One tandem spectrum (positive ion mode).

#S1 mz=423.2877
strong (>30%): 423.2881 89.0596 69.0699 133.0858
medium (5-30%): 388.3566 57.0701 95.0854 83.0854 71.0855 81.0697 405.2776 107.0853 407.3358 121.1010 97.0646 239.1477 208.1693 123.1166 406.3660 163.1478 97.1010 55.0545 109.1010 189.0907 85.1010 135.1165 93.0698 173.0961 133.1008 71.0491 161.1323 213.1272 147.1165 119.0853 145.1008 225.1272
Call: Ion formula C28H39O3+; adduct and structure open. A better scan would help confirm this. Observed at 440 s.
Peak formulas, by exact mass: 55.0545 = C4H7+; 57.0701 = C4H9+; 69.0699 = C5H9+; 71.0491 = C4H7O+; 71.0855 = C5H11+; 81.0697 = C6H9+; 83.0854 = C6H11+; 85.1010 = C6H13+; 93.0698 = C7H9+; 95.0854 = C7H11+; 97.0646 = C6H9O+; 97.1010 = C7H13+; 107.0853 = C8H11+; 109.1010 = C8H13+; 119.0853 = C9H11+; 123.1166 = C9H15+; 133.1008 = C10H13+; 135.1165 = C10H15+; 145.1008 = C11H13+; 147.1165 = C11H15+; 161.1323 = C12H17+; 163.1478 = C12H19+; 173.0961 = C12H13O+; 189.0907 = C12H13O2+; 213.1272 = C15H17O+; 225.1272 = C16H17O+; 405.2776 = C28H37O2+ (H2O lost); 423.2881 = C28H39O3+ precursor

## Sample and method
Source: Alternaria
MS platform: Q Exactive
Study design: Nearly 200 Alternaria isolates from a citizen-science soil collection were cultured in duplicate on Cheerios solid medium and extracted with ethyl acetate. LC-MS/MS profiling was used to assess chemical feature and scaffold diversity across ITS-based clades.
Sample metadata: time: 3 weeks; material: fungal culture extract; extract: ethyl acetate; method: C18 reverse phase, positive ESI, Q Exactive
Study: Chemical and Genetic Fungal Diversity
Keywords: LCMS, ALTERNARIA
